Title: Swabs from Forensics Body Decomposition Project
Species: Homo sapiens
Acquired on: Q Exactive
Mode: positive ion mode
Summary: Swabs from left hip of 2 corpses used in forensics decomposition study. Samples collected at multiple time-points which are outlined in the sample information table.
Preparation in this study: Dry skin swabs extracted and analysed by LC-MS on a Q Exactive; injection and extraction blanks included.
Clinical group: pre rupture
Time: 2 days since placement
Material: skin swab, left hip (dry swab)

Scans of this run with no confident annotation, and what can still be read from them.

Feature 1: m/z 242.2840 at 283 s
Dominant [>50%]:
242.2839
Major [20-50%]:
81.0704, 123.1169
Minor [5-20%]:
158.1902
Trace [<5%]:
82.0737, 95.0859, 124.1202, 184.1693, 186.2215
The ion is C16H36N+.

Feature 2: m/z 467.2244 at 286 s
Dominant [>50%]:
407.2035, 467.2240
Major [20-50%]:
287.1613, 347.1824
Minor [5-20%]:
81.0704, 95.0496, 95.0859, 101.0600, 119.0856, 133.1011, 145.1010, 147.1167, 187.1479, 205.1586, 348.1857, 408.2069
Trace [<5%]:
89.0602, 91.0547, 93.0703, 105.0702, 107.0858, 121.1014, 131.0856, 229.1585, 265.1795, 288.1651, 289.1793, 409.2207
Ion C22H36NaO9+, likely [M+Na]+ of C22H36O9; structure open. Confidence 0.82.
Assigned peaks: 81.0704 C6H9+ | 89.0602 C4H9O2+ | 91.0547 C7H7+ | 93.0703 C7H9+ | 95.0496 C6H7O+ | 95.0859 C7H11+ | 101.0600 C5H9O2+ | 105.0702 C8H9+ | 107.0858 C8H11+ | 119.0856 C9H11+ | 121.1014 C9H13+ | 131.0856 C10H11+ | 145.1010 C11H13+ | 147.1167 C11H15+ | 187.1479 C14H19+ | 205.1586 C14H21O+ | 229.1585 C16H21O+ | 265.1795 C16H25O3+ | 287.1613 C16H24NaO3+ | 347.1824 C18H28NaO5+ | 407.2035 C20H32NaO7+ (C2H4O2 lost) | 467.2240 C22H36NaO9+ (precursor)

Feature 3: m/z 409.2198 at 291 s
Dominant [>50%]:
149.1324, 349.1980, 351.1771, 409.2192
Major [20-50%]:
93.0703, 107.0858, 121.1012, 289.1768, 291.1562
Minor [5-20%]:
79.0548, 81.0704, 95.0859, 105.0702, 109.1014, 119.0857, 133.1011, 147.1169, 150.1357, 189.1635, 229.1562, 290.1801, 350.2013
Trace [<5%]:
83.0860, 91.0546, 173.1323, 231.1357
Ion C20H34NaO7+, likely [M+Na]+ of C20H34O7; structure open. A better scan would help confirm this. Confidence 0.89.
Assigned peaks: 79.0548 C6H7+ | 81.0704 C6H9+ | 83.0860 C6H11+ | 91.0546 C7H7+ | 93.0703 C7H9+ | 95.0859 C7H11+ | 105.0702 C8H9+ | 107.0858 C8H11+ | 109.1014 C8H13+ | 119.0857 C9H11+ | 121.1012 C9H13+ | 147.1169 C11H15+ | 149.1324 C11H17+ | 173.1323 C13H17+ | 189.1635 C14H21+ | 229.1562 C14H22NaO+ | 231.1357 C13H20NaO2+ | 289.1768 C16H26NaO3+ | 291.1562 C15H24NaO4+ | 349.1980 C18H30NaO5+ (C2H4O2 lost) | 351.1771 C17H28NaO6+ (C3H6O lost) | 409.2192 C20H34NaO7+ (precursor)

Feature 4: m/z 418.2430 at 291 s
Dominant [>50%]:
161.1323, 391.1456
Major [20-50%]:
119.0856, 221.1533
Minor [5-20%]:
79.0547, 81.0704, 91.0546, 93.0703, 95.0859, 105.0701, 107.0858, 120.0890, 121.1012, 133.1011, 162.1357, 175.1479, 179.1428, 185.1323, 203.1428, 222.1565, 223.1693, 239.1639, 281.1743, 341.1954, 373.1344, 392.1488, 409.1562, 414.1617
Ion C20H36NO8+, likely [M+NH4]+ of C20H32O8; structure open. Confidence 0.94.
Assigned peaks: 79.0547 C6H7+ | 81.0704 C6H9+ | 91.0546 C7H7+ | 93.0703 C7H9+ | 95.0859 C7H11+ | 105.0701 C8H9+ | 107.0858 C8H11+ | 119.0856 C9H11+ | 121.1012 C9H13+ | 161.1323 C12H17+ | 175.1479 C13H19+ | 179.1428 C12H19O+ | 185.1323 C14H17+ | 203.1428 C14H19O+ | 221.1533 C14H21O2+ | 223.1693 C14H23O2+ | 239.1639 C14H23O3+ | 281.1743 C16H25O4+ | 341.1954 C18H29O6+ (C2H7NO2 lost)

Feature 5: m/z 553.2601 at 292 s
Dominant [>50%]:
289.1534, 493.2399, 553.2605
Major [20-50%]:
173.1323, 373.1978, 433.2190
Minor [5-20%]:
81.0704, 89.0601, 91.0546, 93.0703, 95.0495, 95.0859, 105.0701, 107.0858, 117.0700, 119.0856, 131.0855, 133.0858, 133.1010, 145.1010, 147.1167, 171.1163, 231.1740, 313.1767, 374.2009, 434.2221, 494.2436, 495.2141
Ion C26H42NaO11+, likely [M+Na]+ of C26H42O11; structure open. A better scan would help confirm this. Confidence 0.84.
Assigned peaks: 81.0704 C6H9+ | 89.0601 C4H9O2+ | 91.0546 C7H7+ | 93.0703 C7H9+ | 95.0495 C6H7O+ | 95.0859 C7H11+ | 105.0701 C8H9+ | 107.0858 C8H11+ | 117.0700 C9H9+ | 119.0856 C9H11+ | 131.0855 C10H11+ | 145.1010 C11H13+ | 147.1167 C11H15+ | 171.1163 C13H15+ | 173.1323 C13H17+ | 231.1740 C16H23O+ | 313.1767 C18H26NaO3+ | 373.1978 C20H30NaO5+ | 433.2190 C22H34NaO7+ | 493.2399 C24H38NaO9+ (C2H4O2 lost) | 553.2605 C26H42NaO11+ (precursor)

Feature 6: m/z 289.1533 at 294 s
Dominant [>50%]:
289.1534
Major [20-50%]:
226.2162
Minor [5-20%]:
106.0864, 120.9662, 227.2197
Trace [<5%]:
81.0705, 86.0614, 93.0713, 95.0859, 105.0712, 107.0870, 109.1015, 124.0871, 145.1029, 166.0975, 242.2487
By mass alone: 166.0975 C8H12N3O+, 124.0871 C6H10N3+, 109.1015 C8H13+, 106.0864 C4H12NO2+, 95.0859 C7H11+, 81.0705 C6H9+. No formula scored well. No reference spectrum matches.

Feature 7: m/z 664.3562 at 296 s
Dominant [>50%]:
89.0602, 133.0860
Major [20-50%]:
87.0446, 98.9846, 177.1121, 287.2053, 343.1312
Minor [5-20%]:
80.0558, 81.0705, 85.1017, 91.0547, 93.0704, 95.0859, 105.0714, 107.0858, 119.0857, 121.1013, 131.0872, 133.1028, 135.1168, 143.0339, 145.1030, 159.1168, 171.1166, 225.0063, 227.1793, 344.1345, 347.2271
By mass alone: 171.1166 C13H15+, 159.1168 C12H15+, 135.1168 C10H15+, 121.1013 C9H13+, 119.0857 C9H11+, 107.0858 C8H11+, 95.0859 C7H11+, 93.0704 C7H9+, 91.0547 C7H7+, 89.0602 C4H9O2+, 87.0446 C4H7O2+, 85.1017 C6H13+, 81.0705 C6H9+. No formula scored well. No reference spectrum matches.

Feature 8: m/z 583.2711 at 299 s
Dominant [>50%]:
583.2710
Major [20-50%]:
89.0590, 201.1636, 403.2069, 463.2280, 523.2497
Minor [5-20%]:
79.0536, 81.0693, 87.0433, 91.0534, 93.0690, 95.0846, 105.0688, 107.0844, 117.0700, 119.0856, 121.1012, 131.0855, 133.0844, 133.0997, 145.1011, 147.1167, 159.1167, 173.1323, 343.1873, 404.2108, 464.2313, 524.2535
Ion C27H44NaO12+, likely [M+Na]+ of C27H44O12; structure open. This ion alone may not settle the call. Confidence 0.84.
Assigned peaks: 79.0536 C6H7+ | 81.0693 C6H9+ | 87.0433 C4H7O2+ | 89.0590 C4H9O2+ | 91.0534 C7H7+ | 117.0700 C9H9+ | 119.0856 C9H11+ | 121.1012 C9H13+ | 131.0855 C10H11+ | 145.1011 C11H13+ | 147.1167 C11H15+ | 159.1167 C12H15+ | 173.1323 C13H17+ | 201.1636 C15H21+ | 343.1873 C19H28NaO4+ | 523.2497 C25H40NaO10+ (C2H4O2 lost) | 583.2710 C27H44NaO12+ (precursor)
